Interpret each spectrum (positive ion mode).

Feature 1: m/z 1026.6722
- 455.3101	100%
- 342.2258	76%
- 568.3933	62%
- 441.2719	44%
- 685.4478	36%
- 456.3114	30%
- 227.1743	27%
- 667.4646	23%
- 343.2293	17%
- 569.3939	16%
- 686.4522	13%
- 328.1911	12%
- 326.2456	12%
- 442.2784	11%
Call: Tentatively CC(C)CCCCCCCC(O)CC(=O)NC(CCC(=O)O)C(=O)NC(CC(C)C)C(=O)NC(CC(C)C)C(=O)NC(C(=O)NC(CC(=O)O)C(=O)NC(CC(C)C)C(=O)NC(CC(C)C)C(=O)O)C(C)C or a related isomer (C51H91N7O14, [M+H]+). Confidence 0.51. tR 6.7 min.
Candidates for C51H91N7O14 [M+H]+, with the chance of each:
  CC(C)CCCCCCCC(O)CC(=O)NC(CCC(=O)O)C(=O)NC(CC(C)C)C(=O)NC(CC(C)C)C(=O)NC(C(=O)NC(CC(=O)O)C(=O)NC(CC(C)C)C(=O)NC(CC(C)C)C(=O)O)C(C)C: 31%
  none of these: 69%

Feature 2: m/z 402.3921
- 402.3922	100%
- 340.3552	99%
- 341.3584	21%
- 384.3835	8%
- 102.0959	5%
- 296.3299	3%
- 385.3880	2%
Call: The ion is C24H52NO3+. tR 6.7 min.

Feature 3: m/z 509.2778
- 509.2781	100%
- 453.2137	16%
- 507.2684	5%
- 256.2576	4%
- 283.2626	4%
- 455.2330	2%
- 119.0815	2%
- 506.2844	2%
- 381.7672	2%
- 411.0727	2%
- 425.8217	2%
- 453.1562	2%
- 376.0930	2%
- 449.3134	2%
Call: The ion is C29H43NaO4P+. Another ion of the same compound would help confirm this. tR 6.8 min.

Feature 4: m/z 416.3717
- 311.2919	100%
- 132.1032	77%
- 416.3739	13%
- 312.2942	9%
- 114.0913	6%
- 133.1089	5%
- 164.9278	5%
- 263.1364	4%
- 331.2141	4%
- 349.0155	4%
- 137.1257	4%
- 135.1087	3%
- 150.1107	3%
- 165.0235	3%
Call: The ion is C24H50NO4+. This scan alone may not settle the call. tR 6.8 min.

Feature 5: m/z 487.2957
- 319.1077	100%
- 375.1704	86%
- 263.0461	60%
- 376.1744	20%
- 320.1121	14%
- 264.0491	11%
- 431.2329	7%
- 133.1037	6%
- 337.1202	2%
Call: Tentatively CC(C)(C)c1cc2c(c(C(C)(C)C)c1)OP(=O)(O)Oc1c(cc(C(C)(C)C)cc1C(C)(C)C)C2 (C29H43O4P, [M+H]+). Confidence 0.53. tR 6.9 min.
Candidates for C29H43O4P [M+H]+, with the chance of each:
  CC(C)(C)c1cc2c(c(C(C)(C)C)c1)OP(=O)(O)Oc1c(cc(C(C)(C)C)cc1C(C)(C)C)C2: 53%
  CC(C)(C)c1ccc2c(C(C)(C)C)c1Cc1c(C(C)(C)C)ccc(c1C(C)(C)C)OP(=O)(O)O2: 4%
  COP1(=O)Oc2c(cc(C(C)(C)C)cc2C(C)(C)C)-c2cc(C(C)(C)C)cc(C(C)(C)C)c2O1: 4%
  CC(C)(C)c1cc2c(c(C(C)(C)C)c1)Cc1c(cc(C(C)(C)C)cc1C(C)(C)C)OP(=O)(O)O2: 4%
  none of these: 35%

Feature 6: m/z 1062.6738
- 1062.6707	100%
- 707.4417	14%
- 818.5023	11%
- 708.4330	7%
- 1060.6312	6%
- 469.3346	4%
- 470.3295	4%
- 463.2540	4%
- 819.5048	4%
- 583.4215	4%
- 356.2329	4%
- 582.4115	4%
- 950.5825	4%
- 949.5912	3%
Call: Likely formula C52H93N7O14 ([M+Na]+, ion C52H93N7NaO14+). Another ion of the same compound would help confirm this. Confidence 0.83. tR 6.9 min.

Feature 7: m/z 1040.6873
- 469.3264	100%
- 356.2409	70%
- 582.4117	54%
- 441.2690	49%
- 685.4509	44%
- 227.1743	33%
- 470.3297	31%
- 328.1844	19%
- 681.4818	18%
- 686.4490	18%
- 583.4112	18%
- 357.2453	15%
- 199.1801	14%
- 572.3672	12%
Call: Tentatively CC(C)CCCCCCCCC(O)CC(=O)NC(CCC(=O)O)C(=O)NC(CC(C)C)C(=O)NC(CC(C)C)C(=O)NC(C(=O)NC(CC(=O)O)C(=O)NC(CC(C)C)C(=O)NC(CC(C)C)C(=O)O)C(C)C or a related isomer (C52H93N7O14, [M+H]+). Confidence 0.51. tR 6.9 min.
Candidates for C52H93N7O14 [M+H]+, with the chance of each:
  CC(C)CCCCCCCCC(O)CC(=O)NC(CCC(=O)O)C(=O)NC(CC(C)C)C(=O)NC(CC(C)C)C(=O)NC(C(=O)NC(CC(=O)O)C(=O)NC(CC(C)C)C(=O)NC(CC(C)C)C(=O)O)C(C)C: 10%
  Gageostatin A, CCC(C)CCCCCCCC(O)CC(=O)NC(CCC(=O)O)C(=O)NC(CC(C)C)C(=O)NC(CC(C)C)C(=O)NC(C(=O)NC(CC(=O)O)C(=O)NC(CC(C)C)C(=O)NC(CC(C)C)C(=O)O)C(C)C: 8%
  CCCCCCCCCCCC(O)CC(=O)NC(CCC(=O)O)C(=O)NC(CC(C)C)C(=O)NC(CC(C)C)C(=O)NC(C(=O)NC(CC(=O)O)C(=O)NC(CC(C)C)C(=O)NC(CC(C)C)C(=O)O)C(C)C: 7%
  none of these: 75%

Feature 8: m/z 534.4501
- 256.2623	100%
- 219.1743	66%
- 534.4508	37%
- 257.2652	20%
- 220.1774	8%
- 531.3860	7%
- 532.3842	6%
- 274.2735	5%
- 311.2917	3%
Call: Tentative composition C33H60NO4+. Confidence 0.52. tR 7.0 min.
Candidates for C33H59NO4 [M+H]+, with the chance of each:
  CCCCCCCCCCCCN(CCO)CCOC(=O)CCc1cc(C(C)(C)C)c(O)c(C(C)(C)C)c1 (in silico): 13%
  none of these: 87%

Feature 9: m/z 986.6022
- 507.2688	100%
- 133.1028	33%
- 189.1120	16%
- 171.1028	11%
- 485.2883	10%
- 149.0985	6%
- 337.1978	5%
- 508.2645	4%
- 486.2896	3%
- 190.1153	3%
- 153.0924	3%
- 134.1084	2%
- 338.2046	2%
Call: Tentatively CCCc1ccc(C2OC(C(O)CO)C3OC(c4ccc(CCC)cc4)OC(CCC)C3O2)cc1 (C29H40O6, [2M+NH4]+). Another ion of the same compound would help confirm this. Confidence 0.69. tR 7.0 min.

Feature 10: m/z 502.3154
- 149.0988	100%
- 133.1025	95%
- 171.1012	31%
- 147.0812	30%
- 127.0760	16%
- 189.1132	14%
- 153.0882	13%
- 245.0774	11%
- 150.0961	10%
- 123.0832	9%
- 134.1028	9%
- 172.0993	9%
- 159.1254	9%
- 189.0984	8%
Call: The ion is C29H44NO6+. Confidence 0.95. tR 7.1 min.

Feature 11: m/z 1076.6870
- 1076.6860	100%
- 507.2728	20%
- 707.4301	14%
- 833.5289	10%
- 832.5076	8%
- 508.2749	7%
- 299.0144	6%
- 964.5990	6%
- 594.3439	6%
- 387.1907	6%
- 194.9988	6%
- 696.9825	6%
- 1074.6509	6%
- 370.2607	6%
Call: Tentatively CCC(C)CCCCCCCCC(O)CC(=O)NC(CCC(=O)O)C(=O)NC(CC(C)C)C(=O)NC(CC(C)C)C(=O)NC(C(=O)NC(CC(=O)O)C(=O)NC(CC(C)C)C(=O)NC(CC(C)C)C(=O)O)C(C)C or a related isomer (C53H95N7O14, [M+Na]+). Another ion of the same compound would help confirm this. Confidence 0.52. tR 7.1 min.

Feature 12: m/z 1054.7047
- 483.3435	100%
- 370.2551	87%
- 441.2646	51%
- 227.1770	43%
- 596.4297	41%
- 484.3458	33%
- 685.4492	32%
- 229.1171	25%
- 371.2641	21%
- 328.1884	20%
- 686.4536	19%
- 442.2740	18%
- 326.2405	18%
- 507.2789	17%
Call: Tentatively CCC(C)CCCCCCCCC(O)CC(=O)NC(CCC(=O)O)C(=O)NC(CC(C)C)C(=O)NC(CC(C)C)C(=O)NC(C(=O)NC(CC(=O)O)C(=O)NC(CC(C)C)C(=O)NC(CC(C)C)C(=O)O)C(C)C or a related isomer (C53H95N7O14, [M+H]+). Confidence 0.52. tR 7.1 min.
Candidates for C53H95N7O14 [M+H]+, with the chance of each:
  Gageostatin B, CCC(C)CC(C)CCCCCC(O)CC(=O)NC(CCC(=O)O)C(=O)NC(CC(C)C)C(=O)NC(CC(C)C)C(=O)NC(C(=O)NC(CC(=O)O)C(=O)NC(CC(C)C)C(=O)NC(CC(C)C)C(=O)O)C(C)C: 10%
  CCC(C)CCCCCCCCC(O)CC(=O)NC(CCC(=O)O)C(=O)NC(CC(C)C)C(=O)NC(CC(C)C)C(=O)NC(C(=O)NC(CC(=O)O)C(=O)NC(CC(C)C)C(=O)NC(CC(C)C)C(=O)O)C(C)C: 9%
  CC(C)CCCCCCCCCC(O)CC(=O)NC(CCC(=O)O)C(=O)NC(CC(C)C)C(=O)NC(CC(C)C)C(=O)NC(C(=O)NC(CC(=O)O)C(=O)NC(CC(C)C)C(=O)NC(CC(C)C)C(=O)O)C(C)C: 8%
  none of these: 73%

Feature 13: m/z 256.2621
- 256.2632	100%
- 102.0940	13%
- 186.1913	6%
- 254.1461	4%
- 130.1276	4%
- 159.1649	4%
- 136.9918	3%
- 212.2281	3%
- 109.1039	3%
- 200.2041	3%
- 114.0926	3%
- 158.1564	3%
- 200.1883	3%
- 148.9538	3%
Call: Tentative composition C16H34NO+. This scan alone may not settle the call. tR 7.2 min.

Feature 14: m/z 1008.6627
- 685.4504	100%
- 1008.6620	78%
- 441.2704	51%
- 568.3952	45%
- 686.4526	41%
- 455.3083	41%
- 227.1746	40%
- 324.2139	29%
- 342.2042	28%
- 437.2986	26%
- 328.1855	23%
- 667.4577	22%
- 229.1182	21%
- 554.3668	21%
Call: [M+H]+ of C51H89N7O13; probably Surfactin A, CC(C)CCCCCCCC1CC(=O)NC(CCC(=O)O)C(=O)NC(CC(C)C)C(=O)NC(CC(C)C)C(=O)NC(C(C)C)C(=O)NC(CC(=O)O)C(=O)NC(CC(C)C)C(=O)NC(CC(C)C)C(=O)O1 or a near isomer. Confidence 0.89. tR 7.3 min.
Candidates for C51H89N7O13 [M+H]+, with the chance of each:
  Surfactin A, CC(C)CCCCCCCC1CC(=O)NC(CCC(=O)O)C(=O)NC(CC(C)C)C(=O)NC(CC(C)C)C(=O)NC(C(C)C)C(=O)NC(CC(=O)O)C(=O)NC(CC(C)C)C(=O)NC(CC(C)C)C(=O)O1: 13%
  CCC(C)CCCCCCC1CC(=O)NC(CCC(=O)O)C(=O)NC(CC(C)C)C(=O)NC(CC(C)C)C(=O)NC(C(C)C)C(=O)NC(CC(=O)O)C(=O)NC(CC(C)C)C(=O)NC(CC(C)C)C(=O)O1: 7%
  CCC(C)C1NC(=O)C(CC(C)C)NC(=O)C(CC(=O)O)NC(=O)C(C(C)C)NC(=O)C(CC(C)C)NC(=O)C(CC(C)C)NC(=O)C(CCC(=O)O)NC(=O)CC(CCCCCCCC(C)C)OC1=O: 5%
  none of these: 75%

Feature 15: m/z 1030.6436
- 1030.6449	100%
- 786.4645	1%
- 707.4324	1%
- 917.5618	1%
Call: Likely formula C51H89N7O13 ([M+Na]+, ion C51H89N7NaO13+). This scan alone may not settle the call. Confidence 0.84. tR 7.3 min.
Candidates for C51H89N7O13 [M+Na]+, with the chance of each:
  CCC(C)C1NC(=O)C(CC(C)C)NC(=O)C(CC(=O)O)NC(=O)C(C(C)C)NC(=O)C(CC(C)C)NC(=O)C(CC(C)C)NC(=O)C(CCC(=O)O)NC(=O)CC(CCCCCCCC(C)C)OC1=O: 11%
  Surfactin A, CC(C)CCCCCCCC1CC(=O)NC(CCC(=O)O)C(=O)NC(CC(C)C)C(=O)NC(CC(C)C)C(=O)NC(C(C)C)C(=O)NC(CC(=O)O)C(=O)NC(CC(C)C)C(=O)NC(CC(C)C)C(=O)O1: 9%
  CCC(C)CCCCCCC1CC(=O)NC(CCC(=O)O)C(=O)NC(CC(C)C)C(=O)NC(CC(C)C)C(=O)NC(C(C)C)C(=O)NC(CC(=O)O)C(=O)NC(CC(C)C)C(=O)NC(CC(C)C)C(=O)O1: 6%
  CCC(C)CCCCCCC1CC(=O)NC(CCC(=O)O)C(=O)NC(CC(C)C)C(=O)NC(CC(C)C)C(=O)NC(C(C)C)C(=O)NC(CC(=O)O)C(=O)NC(CC(C)C)C(=O)NC(C(C)CC)C(=O)O1: 5%
  none of these: 69%

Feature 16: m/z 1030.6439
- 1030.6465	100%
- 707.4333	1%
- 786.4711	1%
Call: Likely formula C51H89N7O13 ([M+Na]+, ion C51H89N7NaO13+). This scan alone may not settle the call. Confidence 0.84. tR 7.4 min.
Candidates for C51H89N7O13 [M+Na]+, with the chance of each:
  CCC(C)C1NC(=O)C(CC(C)C)NC(=O)C(CC(=O)O)NC(=O)C(C(C)C)NC(=O)C(CC(C)C)NC(=O)C(CC(C)C)NC(=O)C(CCC(=O)O)NC(=O)CC(CCCCCCCC(C)C)OC1=O: 11%
  Surfactin A, CC(C)CCCCCCCC1CC(=O)NC(CCC(=O)O)C(=O)NC(CC(C)C)C(=O)NC(CC(C)C)C(=O)NC(C(C)C)C(=O)NC(CC(=O)O)C(=O)NC(CC(C)C)C(=O)NC(CC(C)C)C(=O)O1: 9%
  CCC(C)CCCCCCC1CC(=O)NC(CCC(=O)O)C(=O)NC(CC(C)C)C(=O)NC(CC(C)C)C(=O)NC(C(C)C)C(=O)NC(CC(=O)O)C(=O)NC(CC(C)C)C(=O)NC(CC(C)C)C(=O)O1: 6%
  CCC(C)CCCCCCC1CC(=O)NC(CCC(=O)O)C(=O)NC(CC(C)C)C(=O)NC(CC(C)C)C(=O)NC(C(C)C)C(=O)NC(CC(=O)O)C(=O)NC(CC(C)C)C(=O)NC(C(C)CC)C(=O)O1: 5%
  none of these: 69%

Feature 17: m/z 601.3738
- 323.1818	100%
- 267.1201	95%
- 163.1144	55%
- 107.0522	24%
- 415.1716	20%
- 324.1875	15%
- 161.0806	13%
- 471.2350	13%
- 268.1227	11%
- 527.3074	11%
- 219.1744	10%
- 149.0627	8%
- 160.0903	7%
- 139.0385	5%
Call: Tentative composition C35H53O8+. This scan alone may not settle the call. tR 7.4 min.

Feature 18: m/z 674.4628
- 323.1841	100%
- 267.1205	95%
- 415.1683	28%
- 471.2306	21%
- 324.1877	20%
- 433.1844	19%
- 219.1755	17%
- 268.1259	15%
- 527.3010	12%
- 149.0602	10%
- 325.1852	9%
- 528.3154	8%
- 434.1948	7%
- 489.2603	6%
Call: Likely CC(C)(C)c1cc(CCC(=O)OCC(CO)(CO)COC(=O)CCc2cc(C(C)(C)C)c(O)c(C(C)(C)C)c2)cc(C(C)(C)C)c1O (C39H60O8, [M+NH4]+). tR 7.4 min.

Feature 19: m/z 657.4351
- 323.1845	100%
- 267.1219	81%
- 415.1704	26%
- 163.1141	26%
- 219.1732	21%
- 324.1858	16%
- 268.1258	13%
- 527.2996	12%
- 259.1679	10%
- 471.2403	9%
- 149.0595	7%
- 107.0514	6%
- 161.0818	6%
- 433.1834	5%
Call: Tentatively CC(C)(C)c1cc(CCC(=O)OCC(CO)(CO)COC(=O)CCc2cc(C(C)(C)C)c(O)c(C(C)(C)C)c2)cc(C(C)(C)C)c1O (C39H60O8, [M+H]+). Class: Benzene and substituted derivatives. Confidence 0.63. tR 7.5 min.
Candidates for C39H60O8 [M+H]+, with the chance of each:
  CC(C)(C)c1cc(CCC(=O)OCC(CO)(CO)COC(=O)CCc2cc(C(C)(C)C)c(O)c(C(C)(C)C)c2)cc(C(C)(C)C)c1O: 63%
  CC(C)(C)c1cc(CCC(=O)OCC(C)(COC(=O)CCc2cc(C(C)(C)C)c(O)c(C(C)(C)C)c2)C(O)O)cc(C(C)(C)C)c1O: 7%
  none of these: 30%

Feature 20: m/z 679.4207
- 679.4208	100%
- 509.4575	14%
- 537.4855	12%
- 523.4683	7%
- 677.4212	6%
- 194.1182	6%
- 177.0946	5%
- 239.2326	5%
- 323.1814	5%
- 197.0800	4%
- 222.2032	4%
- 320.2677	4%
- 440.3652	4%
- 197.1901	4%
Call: Tentative composition C39H60NaO8+. Another ion of the same compound would help confirm this. tR 7.5 min.

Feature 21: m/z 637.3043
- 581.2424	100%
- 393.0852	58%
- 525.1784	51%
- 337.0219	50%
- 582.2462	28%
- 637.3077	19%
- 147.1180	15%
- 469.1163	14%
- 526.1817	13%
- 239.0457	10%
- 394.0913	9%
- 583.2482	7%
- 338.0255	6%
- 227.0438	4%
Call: Neutral losses: C4H8 to 581.2424. Tentative composition C33H51O8P2+. Confidence 0.58. tR 7.5 min.
Candidates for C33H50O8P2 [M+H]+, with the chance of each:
  CC(C)(C)c1ccc(OP2(=O)OCC3(CO2)COP(=O)(Oc2ccc(C(C)(C)C)cc2C(C)(C)C)OC3)c(C(C)(C)C)c1: 47%
  none of these: 53%

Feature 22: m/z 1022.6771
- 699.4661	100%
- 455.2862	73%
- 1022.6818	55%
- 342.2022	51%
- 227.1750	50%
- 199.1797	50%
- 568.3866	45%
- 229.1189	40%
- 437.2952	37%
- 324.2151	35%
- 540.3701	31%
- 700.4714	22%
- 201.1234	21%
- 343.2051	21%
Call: Tentatively [Leu4]Surfactin, CC(C)CCCCCCCC1CC(=O)NC(CCC(=O)O)C(=O)NC(CC(C)C)C(=O)NC(CC(C)C)C(=O)NC(CC(C)C)C(=O)NC(CC(=O)O)C(=O)NC(CC(C)C)C(=O)NC(CC(C)C)C(=O)O1 or a related isomer (C52H91N7O13, [M+H]+). Confidence 0.52. tR 7.5 min.

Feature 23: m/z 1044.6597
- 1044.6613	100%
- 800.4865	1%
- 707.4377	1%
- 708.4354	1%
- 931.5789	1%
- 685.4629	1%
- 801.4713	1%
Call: Tentatively Surfactin B, CC(C)CCCCCCCCC1CC(=O)NC(CCC(=O)O)C(=O)NC(CC(C)C)C(=O)NC(CC(C)C)C(=O)NC(C(C)C)C(=O)NC(CC(=O)O)C(=O)NC(CC(C)C)C(=O)NC(CC(C)C)C(=O)O1 or a related isomer (C52H91N7O13, [M+Na]+). This scan alone may not settle the call. Confidence 0.53. tR 7.6 min.
Candidates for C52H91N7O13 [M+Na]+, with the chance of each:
  Surfactin B, CC(C)CCCCCCCCC1CC(=O)NC(CCC(=O)O)C(=O)NC(CC(C)C)C(=O)NC(CC(C)C)C(=O)NC(C(C)C)C(=O)NC(CC(=O)O)C(=O)NC(CC(C)C)C(=O)NC(CC(C)C)C(=O)O1: 53%
  Surfactin, CCCCCCCCCCCC1CC(=O)NC(CCC(=O)O)C(=O)NC(CC(C)C)C(=O)NC(CC(C)C)C(=O)NC(C(C)C)C(=O)NC(CC(=O)O)C(=O)NC(CC(C)C)C(=O)NC(CC(C)C)C(=O)O1: 17%
  none of these: 30%

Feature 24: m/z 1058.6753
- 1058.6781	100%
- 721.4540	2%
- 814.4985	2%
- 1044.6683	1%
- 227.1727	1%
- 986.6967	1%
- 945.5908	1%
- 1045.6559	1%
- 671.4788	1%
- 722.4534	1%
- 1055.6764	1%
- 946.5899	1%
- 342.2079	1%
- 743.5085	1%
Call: Tentative composition C53H93N7NaO13+. Class: Peptidomimetics. Confidence 0.69. tR 7.7 min.
Candidates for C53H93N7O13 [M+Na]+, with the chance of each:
  Surfactin C, CC(C)CCCCCCCCCC1CC(O)=NC(CCC(=O)O)C(O)=NC(CC(C)C)C(O)=NC(CC(C)C)C(O)=NC(C(C)C)C(O)=NC(CC(=O)O)C(O)=NC(CC(C)C)C(O)=NC(CC(C)C)C(=O)O1: 10%
  none of these: 90%

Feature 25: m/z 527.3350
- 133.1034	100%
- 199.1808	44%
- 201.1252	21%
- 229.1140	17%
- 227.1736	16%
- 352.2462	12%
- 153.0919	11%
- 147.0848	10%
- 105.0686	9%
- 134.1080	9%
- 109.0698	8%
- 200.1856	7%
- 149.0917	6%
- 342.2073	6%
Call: Tentative composition C32H47O6+. This scan alone may not settle the call. Much of the strong signal is not assigned to this ion. tR 7.9 min.

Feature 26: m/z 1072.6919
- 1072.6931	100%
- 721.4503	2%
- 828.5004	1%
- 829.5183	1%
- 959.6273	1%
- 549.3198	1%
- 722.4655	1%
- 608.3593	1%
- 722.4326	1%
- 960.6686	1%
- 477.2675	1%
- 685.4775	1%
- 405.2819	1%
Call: Likely formula C54H95N7O13 ([M+Na]+, ion C54H95N7NaO13+). This scan alone may not settle the call. Confidence 0.74. tR 7.9 min.

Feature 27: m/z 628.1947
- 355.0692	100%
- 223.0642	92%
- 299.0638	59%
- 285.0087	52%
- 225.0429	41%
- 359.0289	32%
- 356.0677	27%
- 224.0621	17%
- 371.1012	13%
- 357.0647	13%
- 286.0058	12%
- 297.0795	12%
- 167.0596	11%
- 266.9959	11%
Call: Likely siloxane background ion. Confidence 0.95. tR 8.2 min.

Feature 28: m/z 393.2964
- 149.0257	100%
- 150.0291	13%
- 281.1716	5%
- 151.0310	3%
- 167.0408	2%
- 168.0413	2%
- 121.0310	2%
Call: The ion is C22H42NaO4+. This scan alone may not settle the call. Much of the strong signal is not assigned to this ion. tR 8.4 min.

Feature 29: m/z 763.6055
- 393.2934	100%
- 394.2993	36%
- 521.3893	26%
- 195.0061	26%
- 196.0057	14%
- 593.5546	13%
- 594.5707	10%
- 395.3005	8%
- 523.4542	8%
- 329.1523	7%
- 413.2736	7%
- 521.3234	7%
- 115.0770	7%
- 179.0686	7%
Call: Tentative composition C44H84NaO8+. Another ion of the same compound would help confirm this. Much of the strong signal is not assigned to this ion. tR 8.5 min.

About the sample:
Organism or sample type: Bacillus subtilis
Instrument: maXis
Sample: genotype: morphotype S; strain: EA-CB0015
Project: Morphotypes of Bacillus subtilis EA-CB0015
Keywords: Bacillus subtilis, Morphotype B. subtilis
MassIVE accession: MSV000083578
